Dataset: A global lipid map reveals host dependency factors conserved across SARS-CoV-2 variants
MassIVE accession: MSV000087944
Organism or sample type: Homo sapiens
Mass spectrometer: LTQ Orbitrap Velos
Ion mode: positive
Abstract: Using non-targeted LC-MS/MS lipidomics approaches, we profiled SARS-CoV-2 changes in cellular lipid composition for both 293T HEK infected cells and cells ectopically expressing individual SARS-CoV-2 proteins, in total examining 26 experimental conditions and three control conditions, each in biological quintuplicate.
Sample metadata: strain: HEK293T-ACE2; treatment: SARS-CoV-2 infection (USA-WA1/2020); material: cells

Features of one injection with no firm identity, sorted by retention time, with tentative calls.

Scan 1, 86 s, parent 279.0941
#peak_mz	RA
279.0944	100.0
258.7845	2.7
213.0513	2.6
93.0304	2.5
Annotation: Best ion formula, uncertain: C8H15N4O7+.

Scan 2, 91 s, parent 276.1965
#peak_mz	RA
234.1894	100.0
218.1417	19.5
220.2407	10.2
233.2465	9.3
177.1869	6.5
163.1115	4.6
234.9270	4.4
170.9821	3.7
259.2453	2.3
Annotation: Best ion formula, uncertain: C17H26NO2+. Some main peaks are unassigned, so the spectrum may be mixed.

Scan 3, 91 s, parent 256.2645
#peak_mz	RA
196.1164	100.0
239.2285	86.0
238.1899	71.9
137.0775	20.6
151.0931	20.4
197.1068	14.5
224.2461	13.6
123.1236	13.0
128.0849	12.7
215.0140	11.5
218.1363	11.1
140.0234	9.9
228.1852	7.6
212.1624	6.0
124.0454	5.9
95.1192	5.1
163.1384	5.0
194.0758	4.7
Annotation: Best ion formula, uncertain: C16H34NO+. This scan alone may not settle the call. Some main peaks are unassigned, so the spectrum may be mixed.
